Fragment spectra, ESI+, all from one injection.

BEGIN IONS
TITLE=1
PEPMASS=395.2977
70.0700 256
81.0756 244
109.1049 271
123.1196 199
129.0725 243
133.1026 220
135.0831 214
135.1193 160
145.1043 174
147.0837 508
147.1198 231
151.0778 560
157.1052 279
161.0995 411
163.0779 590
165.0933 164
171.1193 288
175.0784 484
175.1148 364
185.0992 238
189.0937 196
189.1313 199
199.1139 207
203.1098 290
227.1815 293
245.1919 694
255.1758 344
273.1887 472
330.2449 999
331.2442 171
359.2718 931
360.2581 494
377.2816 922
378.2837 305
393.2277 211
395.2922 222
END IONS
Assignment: By mass alone: 133.1026 C10H13+. RT = 5.0 min

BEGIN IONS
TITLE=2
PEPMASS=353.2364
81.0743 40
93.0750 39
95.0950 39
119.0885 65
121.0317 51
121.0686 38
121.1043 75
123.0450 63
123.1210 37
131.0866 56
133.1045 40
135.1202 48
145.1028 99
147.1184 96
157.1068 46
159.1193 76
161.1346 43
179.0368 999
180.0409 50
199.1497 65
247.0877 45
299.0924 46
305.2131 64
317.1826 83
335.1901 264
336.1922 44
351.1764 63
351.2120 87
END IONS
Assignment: Ion formula probably C20H33O5+. This scan alone may not settle the call. Much of the strong signal is not assigned to this ion. RT = 5.3 min

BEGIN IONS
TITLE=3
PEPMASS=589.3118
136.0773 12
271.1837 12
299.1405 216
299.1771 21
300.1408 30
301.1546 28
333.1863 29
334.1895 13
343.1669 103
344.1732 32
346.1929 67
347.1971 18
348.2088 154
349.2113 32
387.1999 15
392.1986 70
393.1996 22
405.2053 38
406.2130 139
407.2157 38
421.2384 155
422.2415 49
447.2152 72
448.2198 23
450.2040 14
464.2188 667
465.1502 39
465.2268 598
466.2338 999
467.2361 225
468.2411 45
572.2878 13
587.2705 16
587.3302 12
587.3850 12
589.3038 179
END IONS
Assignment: Tentative formulas, best first: C26H45N4O11+ (97% of fragment height). RT = 5.0 min

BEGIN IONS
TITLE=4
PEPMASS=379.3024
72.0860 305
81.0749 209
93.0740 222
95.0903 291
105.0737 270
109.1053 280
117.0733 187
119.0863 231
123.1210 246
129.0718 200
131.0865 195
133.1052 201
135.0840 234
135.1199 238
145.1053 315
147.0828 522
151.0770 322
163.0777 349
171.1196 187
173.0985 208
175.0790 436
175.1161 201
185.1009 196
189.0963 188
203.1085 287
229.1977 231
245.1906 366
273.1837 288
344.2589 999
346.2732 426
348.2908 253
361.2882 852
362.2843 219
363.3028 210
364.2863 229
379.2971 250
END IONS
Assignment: By mass alone: 131.0865 C10H11+, 119.0863 C9H11+. RT = 5.3 min

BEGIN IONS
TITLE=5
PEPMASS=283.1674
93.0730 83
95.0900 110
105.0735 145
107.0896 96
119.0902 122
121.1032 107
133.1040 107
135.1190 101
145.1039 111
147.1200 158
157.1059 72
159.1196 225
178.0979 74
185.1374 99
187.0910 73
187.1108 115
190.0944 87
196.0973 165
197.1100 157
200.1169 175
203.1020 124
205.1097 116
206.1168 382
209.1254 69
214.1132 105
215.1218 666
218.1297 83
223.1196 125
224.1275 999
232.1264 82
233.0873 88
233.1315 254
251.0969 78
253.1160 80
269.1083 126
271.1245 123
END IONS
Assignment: By mass alone: 135.1190 C10H15+, 121.1032 C9H13+. RT = 5.2 min

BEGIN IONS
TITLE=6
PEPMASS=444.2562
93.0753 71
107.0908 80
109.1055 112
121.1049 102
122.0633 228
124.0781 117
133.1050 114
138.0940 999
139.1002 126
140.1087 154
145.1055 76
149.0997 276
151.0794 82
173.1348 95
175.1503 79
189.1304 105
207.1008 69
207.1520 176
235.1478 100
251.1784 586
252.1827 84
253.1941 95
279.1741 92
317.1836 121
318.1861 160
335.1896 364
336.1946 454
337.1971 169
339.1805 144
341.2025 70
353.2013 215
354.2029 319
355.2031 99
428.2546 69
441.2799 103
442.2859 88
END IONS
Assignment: No annotation. RT = 5.3 min

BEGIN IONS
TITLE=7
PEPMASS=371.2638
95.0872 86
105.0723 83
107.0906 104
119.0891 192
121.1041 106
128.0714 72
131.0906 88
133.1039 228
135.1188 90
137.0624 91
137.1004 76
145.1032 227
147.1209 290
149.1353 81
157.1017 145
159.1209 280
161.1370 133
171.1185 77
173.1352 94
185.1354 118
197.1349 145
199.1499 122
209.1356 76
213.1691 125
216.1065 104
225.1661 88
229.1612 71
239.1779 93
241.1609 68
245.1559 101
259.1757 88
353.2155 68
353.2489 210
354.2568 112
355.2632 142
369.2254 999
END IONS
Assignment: Composition C24H35O3+; not identified further. Much of the strong signal is not assigned to this ion. RT = 4.8 min

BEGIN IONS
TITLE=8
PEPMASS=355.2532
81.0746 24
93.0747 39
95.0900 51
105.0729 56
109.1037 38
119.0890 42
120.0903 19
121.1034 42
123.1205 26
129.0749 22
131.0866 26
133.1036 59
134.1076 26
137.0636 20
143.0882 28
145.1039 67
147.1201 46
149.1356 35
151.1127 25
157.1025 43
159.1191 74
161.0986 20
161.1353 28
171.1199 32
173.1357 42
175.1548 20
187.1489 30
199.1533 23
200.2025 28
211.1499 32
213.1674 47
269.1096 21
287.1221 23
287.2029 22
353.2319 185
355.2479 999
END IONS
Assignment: Ion formula probably C20H35O5+. This scan alone may not settle the call. RT = 4.9 min

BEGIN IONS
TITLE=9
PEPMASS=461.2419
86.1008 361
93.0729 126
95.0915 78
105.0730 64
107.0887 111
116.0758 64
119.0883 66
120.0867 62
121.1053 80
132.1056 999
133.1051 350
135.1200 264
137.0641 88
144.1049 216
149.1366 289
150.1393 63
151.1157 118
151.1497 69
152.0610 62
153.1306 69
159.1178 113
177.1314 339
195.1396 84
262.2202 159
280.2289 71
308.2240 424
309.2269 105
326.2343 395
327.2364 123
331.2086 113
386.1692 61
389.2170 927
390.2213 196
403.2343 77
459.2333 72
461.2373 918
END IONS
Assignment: By mass alone: 159.1178 C12H15+, 151.1497 C11H19+. RT = 4.7 min

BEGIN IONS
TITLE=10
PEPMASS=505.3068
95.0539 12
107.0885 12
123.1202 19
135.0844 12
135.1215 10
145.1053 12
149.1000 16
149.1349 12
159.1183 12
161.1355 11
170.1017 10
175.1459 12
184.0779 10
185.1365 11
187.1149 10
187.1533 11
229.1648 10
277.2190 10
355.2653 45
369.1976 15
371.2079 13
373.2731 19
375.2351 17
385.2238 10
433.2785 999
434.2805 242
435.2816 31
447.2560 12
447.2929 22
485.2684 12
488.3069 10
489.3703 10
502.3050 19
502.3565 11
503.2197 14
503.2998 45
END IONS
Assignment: Tentative formulas, best first: C23H45N4O6S+ (79% of fragment height). RT = 5.0 min

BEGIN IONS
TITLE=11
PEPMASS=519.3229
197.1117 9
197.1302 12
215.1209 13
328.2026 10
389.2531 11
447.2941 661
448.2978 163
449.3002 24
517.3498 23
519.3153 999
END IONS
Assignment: C24H48NaO10+; most likely C24H48O10 as [M+Na]+. No structure assigned. Likely class: Carboxylic acids and derivatives. Confidence 0.85. RT = 5.2 min.
Possible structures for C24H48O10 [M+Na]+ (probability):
CC(O)COC(C)COC(C)COC(C)COC(C)COC(C)COC(C)COCCC(=O)O (0.22)
CC(O)COC(C)COC(C)COC(C)COC(C)COC(C)COC(C)COC(C)C(=O)O (in silico) (0.04)
CCCCCCCOCCOCCOCCOCCOCCOCCOCCOCCC(=O)O (0.03)
CC(CO)OCC(C)OCC(C)OCC(C)OCC(C)OCC(C)OCC(C)OCCC(=O)O (in silico) (0.03)
something else (0.68)

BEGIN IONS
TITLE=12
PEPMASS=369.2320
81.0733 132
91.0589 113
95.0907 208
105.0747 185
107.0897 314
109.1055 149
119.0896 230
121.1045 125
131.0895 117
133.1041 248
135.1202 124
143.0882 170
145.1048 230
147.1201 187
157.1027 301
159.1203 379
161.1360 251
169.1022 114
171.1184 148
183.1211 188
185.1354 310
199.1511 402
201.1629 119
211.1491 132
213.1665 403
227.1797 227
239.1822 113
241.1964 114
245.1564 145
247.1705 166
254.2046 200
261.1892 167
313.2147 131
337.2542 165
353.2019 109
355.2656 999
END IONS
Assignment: By mass alone: 171.1184 C13H15+, 157.1027 C12H13+. RT = 4.9 min

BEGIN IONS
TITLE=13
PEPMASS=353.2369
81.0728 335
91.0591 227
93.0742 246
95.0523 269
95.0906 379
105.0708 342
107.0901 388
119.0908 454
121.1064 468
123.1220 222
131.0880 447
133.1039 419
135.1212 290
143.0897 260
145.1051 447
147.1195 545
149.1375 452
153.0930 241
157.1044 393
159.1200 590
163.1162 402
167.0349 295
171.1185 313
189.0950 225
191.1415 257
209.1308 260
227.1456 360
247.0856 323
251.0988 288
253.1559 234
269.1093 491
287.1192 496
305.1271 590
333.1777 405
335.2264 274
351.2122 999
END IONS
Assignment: Neutral losses: H2O to 335.2264. By mass alone: 105.0708 C8H9+. RT = 5.0 min

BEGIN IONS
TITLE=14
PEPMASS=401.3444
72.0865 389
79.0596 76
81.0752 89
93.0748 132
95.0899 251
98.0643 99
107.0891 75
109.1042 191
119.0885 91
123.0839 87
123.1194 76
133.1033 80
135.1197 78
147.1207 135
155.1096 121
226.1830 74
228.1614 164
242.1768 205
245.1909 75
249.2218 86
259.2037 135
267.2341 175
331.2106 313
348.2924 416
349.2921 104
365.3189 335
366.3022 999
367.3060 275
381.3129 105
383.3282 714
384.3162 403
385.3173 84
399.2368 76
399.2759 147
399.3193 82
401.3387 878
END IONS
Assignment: Neutral losses: NH3 to 384.3162. RT = 4.8 min

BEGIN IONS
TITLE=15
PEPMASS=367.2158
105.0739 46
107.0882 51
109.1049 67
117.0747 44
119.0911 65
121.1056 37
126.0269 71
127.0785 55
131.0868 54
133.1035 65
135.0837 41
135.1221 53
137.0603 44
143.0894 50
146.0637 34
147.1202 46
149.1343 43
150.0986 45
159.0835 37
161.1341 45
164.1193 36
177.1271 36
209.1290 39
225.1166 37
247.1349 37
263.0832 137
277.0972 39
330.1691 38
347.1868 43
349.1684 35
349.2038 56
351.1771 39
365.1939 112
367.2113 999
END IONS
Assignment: Neutral losses: H2O to 349.2038. By mass alone: 161.1341 C12H17+, 149.1343 C11H17+, 131.0868 C10H11+. RT = 4.7 min

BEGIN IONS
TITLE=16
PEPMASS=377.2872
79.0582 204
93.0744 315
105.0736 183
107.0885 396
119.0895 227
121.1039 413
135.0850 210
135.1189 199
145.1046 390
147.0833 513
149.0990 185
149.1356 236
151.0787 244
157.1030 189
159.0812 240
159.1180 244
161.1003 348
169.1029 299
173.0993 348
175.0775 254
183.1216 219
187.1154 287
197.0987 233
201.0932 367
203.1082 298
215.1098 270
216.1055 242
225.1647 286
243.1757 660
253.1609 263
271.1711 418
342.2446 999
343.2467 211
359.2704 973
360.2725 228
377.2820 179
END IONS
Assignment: By mass alone: 169.1029 C13H13+, 159.1180 C12H15+, 157.1030 C12H13+, 135.1189 C10H15+. RT = 4.8 min

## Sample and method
Organism: Mus musculus
MS platform: impact
Study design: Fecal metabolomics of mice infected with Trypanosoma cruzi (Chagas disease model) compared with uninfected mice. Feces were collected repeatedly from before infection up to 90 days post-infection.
Run details: infection phase: post; latitude and longitude as deposited: 32.84 N, 117.26 W; method: LC-MS C18 positive ESI, maXis Impact; time: day 17 post-infection; health: healthy; extract: 50% methanol; treatment: uninfected control; material: feces
